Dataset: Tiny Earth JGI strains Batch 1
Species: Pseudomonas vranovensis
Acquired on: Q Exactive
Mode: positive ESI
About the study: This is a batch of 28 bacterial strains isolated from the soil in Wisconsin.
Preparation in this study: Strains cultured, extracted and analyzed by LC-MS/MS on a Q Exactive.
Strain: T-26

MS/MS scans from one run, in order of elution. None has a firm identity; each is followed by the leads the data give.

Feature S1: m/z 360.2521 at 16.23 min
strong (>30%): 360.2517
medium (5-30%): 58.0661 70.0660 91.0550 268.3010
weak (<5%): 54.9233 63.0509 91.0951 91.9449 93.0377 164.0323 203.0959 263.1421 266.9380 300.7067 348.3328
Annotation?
C20H35NNaO3+; most likely C20H35NO3 as [M+Na]+. No structure assigned. Another ion of the same compound would help confirm this. Estimated probability 0.89.

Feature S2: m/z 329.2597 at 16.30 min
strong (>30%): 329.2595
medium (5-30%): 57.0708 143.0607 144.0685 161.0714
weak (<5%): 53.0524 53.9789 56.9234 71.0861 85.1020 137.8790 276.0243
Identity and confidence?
Ion formula probably C21H33N2O+. Estimated probability 0.80.

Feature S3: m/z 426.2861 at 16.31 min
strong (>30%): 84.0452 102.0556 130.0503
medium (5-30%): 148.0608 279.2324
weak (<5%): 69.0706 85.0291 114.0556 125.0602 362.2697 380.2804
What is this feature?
C23H40NO6+; most likely C23H39NO6 as [M+H]+. No structure assigned. Class: Carboxylic acids and derivatives. Estimated probability 0.80.

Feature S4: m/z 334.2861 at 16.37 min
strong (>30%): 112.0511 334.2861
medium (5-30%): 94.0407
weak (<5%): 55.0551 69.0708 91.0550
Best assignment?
Small ions: 112.0511 C4H6N3O+, 94.0407 C4H4N3+. Candidate ion formulas, none certain: C20H36N3O+ (59% of fragment height). If right, neutral C20H35N3O, [M+H]+.

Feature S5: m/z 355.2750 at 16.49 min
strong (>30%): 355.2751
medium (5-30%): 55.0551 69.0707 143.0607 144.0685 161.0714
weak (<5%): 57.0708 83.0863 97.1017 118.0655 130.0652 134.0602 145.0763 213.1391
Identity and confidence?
Ion formula probably C23H35N2O+. Estimated probability 0.51.

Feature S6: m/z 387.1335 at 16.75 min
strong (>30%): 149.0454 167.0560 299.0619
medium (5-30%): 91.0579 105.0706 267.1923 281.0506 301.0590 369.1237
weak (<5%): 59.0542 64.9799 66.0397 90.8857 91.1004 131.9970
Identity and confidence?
Likely siloxane background ion. Estimated probability 0.95.

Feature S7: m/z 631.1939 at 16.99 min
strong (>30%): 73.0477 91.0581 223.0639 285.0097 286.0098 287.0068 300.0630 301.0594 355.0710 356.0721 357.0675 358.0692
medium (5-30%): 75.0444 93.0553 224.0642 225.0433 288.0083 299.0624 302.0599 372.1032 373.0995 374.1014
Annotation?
Small ions: 93.0553 C3H9O3+, 75.0444 C3H7O2+.

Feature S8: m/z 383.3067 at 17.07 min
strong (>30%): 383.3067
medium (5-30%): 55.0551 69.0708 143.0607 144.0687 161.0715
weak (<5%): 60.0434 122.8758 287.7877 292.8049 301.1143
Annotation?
Small ions: 143.0607 C9H7N2+. Candidate ion formulas, none certain: C25H39N2O+ (47% of fragment height). If right, neutral C25H38N2O, [M+H]+.

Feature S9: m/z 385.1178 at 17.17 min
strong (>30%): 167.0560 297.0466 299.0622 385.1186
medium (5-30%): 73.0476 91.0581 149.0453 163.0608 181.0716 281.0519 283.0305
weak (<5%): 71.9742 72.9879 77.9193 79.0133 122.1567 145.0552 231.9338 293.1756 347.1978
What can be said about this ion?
Likely siloxane background ion. Estimated probability 0.95.

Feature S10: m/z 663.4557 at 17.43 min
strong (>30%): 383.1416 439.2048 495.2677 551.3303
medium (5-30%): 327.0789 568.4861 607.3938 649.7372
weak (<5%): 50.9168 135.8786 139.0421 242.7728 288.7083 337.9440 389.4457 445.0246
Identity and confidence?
Mass differences fit C4H8 to 607.3938. [M+H]+ of C42H63O4P, probably Tris(2,4-di-tert-butylphenyl)phosphate, CC(C)(C)c1ccc(OP(=O)(Oc2ccc(C(C)(C)C)cc2C(C)(C)C)Oc2ccc(C(C)(C)C)cc2C(C)(C)C)c(C(C)(C)C)c1. Estimated probability 0.76.
Chance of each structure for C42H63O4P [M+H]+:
Tris(2,4-di-tert-butylphenyl)phosphate, CC(C)(C)c1ccc(OP(=O)(Oc2ccc(C(C)(C)C)cc2C(C)(C)C)Oc2ccc(C(C)(C)C)cc2C(C)(C)C)c(C(C)(C)C)c1 0.76
tris(3,5-ditert-butylphenyl) phosphate, CC(C)(C)c1cc(OP(=O)(Oc2cc(C(C)(C)C)cc(C(C)(C)C)c2)Oc2cc(C(C)(C)C)cc(C(C)(C)C)c2)cc(C(C)(C)C)c1 0.04
none of these 0.20

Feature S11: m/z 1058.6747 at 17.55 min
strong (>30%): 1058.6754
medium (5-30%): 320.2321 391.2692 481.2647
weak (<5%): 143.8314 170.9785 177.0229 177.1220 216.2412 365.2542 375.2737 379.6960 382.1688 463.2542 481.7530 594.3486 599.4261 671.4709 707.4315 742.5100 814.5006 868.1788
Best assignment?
C53H93N7NaO13+; most likely C53H93N7O13 as [M+Na]+. No structure assigned. Estimated probability 0.90.
Chance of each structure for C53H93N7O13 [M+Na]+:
Surfactin C, CC(C)CCCCCCCCCC1CC(O)=NC(CCC(=O)O)C(O)=NC(CC(C)C)C(O)=NC(CC(C)C)C(O)=NC(C(C)C)C(O)=NC(CC(=O)O)C(O)=NC(CC(C)C)C(O)=NC(CC(C)C)C(=O)O1 0.30
CC(C)CCCCCCCCCCC1OC(=O)C(CC(C)C)NC(=O)C(CC(C)C)NC(=O)C(CC(=O)O)NC(=O)C(C(C)C)NC(=O)C(CC(C)C)NC(=O)C(CC(C)C)NC(=O)C(CCC(=O)O)NC1=O 0.10
CCCCCCCCCCCCC1CC(=O)NC(CCC(=O)O)C(=O)NC(CC(C)C)C(=O)NC(CC(C)C)C(=O)NC(C(C)C)C(=O)NC(CC(=O)O)C(=O)NC(CC(C)C)C(=O)NC(CC(C)C)C(=O)O1 0.10
CCC(C)CCCCCCCCC1CC(O)=NC(CCC(=O)O)C(O)=NC(CC(C)C)C(O)=NC(CC(C)C)C(O)=NC(C(C)C)C(O)=NC(CC(=O)O)C(O)=NC(CC(C)C)C(O)=NC(CC(C)C)C(=O)O1 0.06
CCC(C)CCCCCCCCC1CC(=O)NC(CCC(=O)O)C(=O)NC(CC(C)C)C(=O)NC(CC(C)C)C(=O)NC(C(C)C)C(=O)NC(CC(=O)O)C(=O)NC(CC(C)C)C(=O)NC(C(C)CC)C(=O)O1 0.06
none of these 0.38

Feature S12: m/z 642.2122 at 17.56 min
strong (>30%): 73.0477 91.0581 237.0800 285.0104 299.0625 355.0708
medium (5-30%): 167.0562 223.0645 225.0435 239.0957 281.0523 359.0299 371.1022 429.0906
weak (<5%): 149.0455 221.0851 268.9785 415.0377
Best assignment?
Likely siloxane background ion. Estimated probability 0.95.

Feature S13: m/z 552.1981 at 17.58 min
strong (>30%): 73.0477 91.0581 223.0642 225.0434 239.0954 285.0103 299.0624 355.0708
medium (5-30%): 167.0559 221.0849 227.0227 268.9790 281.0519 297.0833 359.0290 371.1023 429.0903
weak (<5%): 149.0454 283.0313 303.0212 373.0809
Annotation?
Likely siloxane background ion. Estimated probability 0.95.

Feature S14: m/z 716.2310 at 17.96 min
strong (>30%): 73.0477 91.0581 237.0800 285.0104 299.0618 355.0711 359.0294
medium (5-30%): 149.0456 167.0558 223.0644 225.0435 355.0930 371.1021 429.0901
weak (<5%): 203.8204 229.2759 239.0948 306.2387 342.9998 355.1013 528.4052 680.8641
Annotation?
Likely siloxane background ion. Estimated probability 0.95.

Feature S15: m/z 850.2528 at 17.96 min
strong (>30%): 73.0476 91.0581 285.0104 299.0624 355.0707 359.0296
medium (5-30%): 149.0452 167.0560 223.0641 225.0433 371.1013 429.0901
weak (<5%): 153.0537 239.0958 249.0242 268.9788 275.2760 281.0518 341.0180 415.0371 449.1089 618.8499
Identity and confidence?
Likely siloxane background ion. Estimated probability 0.95.

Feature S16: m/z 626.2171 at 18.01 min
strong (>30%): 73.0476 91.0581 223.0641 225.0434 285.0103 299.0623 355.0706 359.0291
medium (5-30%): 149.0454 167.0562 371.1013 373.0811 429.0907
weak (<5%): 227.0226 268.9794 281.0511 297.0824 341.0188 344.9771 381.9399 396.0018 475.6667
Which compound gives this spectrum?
Likely siloxane background ion. Estimated probability 0.95.

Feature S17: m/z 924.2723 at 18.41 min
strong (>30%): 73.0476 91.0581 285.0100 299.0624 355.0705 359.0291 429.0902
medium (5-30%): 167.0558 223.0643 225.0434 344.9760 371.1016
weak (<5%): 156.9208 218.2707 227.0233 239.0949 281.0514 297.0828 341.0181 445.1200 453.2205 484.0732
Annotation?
Likely siloxane background ion. Estimated probability 0.95.

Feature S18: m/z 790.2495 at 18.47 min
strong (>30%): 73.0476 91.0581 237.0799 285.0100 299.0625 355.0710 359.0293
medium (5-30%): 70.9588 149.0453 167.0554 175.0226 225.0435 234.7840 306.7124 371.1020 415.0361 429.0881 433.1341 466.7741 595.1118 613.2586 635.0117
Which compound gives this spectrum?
Likely siloxane background ion. Estimated probability 0.95.

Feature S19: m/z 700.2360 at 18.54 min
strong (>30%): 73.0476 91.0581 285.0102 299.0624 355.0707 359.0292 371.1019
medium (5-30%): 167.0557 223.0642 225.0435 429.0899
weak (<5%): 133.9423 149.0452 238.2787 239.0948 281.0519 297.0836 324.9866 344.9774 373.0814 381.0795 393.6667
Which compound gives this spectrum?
Likely siloxane background ion. Estimated probability 0.95.

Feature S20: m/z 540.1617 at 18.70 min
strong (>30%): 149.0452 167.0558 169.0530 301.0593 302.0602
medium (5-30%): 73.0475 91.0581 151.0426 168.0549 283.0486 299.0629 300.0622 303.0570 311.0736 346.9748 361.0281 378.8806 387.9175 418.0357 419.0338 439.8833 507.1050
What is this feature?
Small ions: 149.0452 C5H9O5+.

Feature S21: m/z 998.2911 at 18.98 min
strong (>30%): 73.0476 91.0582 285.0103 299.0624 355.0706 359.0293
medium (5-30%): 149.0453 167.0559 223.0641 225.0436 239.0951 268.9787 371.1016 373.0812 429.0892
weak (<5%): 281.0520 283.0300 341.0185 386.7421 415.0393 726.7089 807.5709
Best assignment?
Likely siloxane background ion. Estimated probability 0.95.

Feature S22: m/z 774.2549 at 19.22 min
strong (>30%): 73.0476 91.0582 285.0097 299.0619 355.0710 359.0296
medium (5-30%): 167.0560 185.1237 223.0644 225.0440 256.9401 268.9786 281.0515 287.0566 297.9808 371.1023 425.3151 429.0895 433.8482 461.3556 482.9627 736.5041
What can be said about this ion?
Likely siloxane background ion. Estimated probability 0.95.
